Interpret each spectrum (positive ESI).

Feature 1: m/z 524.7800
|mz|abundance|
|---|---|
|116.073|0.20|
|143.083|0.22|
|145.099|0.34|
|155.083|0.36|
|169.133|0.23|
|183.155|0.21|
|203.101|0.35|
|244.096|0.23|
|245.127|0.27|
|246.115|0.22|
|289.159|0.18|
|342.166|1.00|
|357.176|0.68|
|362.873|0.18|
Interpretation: No confident formula. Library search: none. Retention 2.9 min.

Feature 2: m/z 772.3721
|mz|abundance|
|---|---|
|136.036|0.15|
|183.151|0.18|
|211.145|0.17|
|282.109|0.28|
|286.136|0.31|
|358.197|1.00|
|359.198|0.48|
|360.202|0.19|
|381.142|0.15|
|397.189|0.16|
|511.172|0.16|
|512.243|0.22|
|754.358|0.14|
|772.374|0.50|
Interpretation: Precursor loses H2O to 754.358. C33H54N7O14+; most likely C33H53N7O14 as [M+H]+. No structure assigned. A better scan would help confirm this. Retention 3.2 min.

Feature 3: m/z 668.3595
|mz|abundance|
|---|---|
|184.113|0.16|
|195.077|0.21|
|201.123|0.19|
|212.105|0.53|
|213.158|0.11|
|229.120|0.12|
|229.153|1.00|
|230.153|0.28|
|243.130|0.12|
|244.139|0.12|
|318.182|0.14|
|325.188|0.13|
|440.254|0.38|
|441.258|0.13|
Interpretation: No confident formula. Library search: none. Retention 3.6 min.

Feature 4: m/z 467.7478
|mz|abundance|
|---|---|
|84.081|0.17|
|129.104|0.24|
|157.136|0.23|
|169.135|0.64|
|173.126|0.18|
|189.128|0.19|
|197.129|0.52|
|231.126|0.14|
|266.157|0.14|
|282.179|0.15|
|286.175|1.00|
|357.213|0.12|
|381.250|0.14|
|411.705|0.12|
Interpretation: Small ions: 169.135 C9H17N2O+, 84.081 C5H10N+. Commonly read as 84.081 (lysine or pipecolate immonium), though other structures fit. No confident formula. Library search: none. Retention 3.0 min.

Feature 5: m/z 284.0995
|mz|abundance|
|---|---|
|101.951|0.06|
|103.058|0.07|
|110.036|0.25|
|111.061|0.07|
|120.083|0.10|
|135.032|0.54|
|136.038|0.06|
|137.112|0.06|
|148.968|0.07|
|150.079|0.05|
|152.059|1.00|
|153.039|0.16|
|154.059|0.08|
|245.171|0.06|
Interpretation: Likely Guanosine, Nc1nc2c(ncn2C2OC(CO)C(O)C2O)c(=O)[nH]1 (C10H13N5O5, [M+H]+). Retention 0.5 min.
Chance of each structure for C10H13N5O5 [M+H]+: Guanosine, Nc1nc2c(ncn2C2OC(CO)C(O)C2O)c(=O)[nH]1: 0.71; none of these: 0.29

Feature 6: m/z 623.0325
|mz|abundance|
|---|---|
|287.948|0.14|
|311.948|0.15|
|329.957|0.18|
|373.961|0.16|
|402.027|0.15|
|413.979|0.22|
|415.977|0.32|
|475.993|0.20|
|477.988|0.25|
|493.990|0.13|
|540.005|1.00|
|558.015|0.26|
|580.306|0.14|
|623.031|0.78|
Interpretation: Precursor loses C5H7NO3 to 493.990. No confident formula. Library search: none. Retention 1.2 min.

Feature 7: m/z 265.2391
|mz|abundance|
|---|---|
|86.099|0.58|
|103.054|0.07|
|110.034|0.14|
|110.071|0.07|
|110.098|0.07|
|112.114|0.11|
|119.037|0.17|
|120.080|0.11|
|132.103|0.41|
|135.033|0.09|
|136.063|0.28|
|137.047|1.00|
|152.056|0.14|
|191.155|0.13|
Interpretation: Small ions: 110.098 C7H12N+. No confident formula. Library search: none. Retention 0.4 min.

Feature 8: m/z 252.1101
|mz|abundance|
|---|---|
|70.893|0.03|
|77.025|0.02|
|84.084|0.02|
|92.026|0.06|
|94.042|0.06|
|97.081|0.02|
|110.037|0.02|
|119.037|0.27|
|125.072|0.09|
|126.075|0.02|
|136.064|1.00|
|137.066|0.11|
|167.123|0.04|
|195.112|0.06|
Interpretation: [M+H]+ of C10H13N5O3; a weak lead is Deoxyadenosine, Nc1ncnc2c1ncn2C1CC(O)C(CO)O1 or something close to it. Retention 0.6 min.
Chance of each structure for C10H13N5O3 [M+H]+: Deoxyadenosine, Nc1ncnc2c1ncn2C1CC(O)C(CO)O1: 0.40; 5'-deoxyadenosine, CC1OC(n2cnc3c(N)ncnc32)C(O)C1O: 0.06; cordycepin, Nc1ncnc2c1ncn2C1OC(CO)CC1O: 0.05; none of these: 0.49

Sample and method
Source given for the study: Homo sapiens
Instrument: maXis
Preparation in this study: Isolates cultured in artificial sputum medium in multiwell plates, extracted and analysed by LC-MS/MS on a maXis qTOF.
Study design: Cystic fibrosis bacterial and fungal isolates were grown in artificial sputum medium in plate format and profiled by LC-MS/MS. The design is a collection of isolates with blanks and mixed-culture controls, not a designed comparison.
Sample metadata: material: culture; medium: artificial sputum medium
Title: CF Strains ASM Media
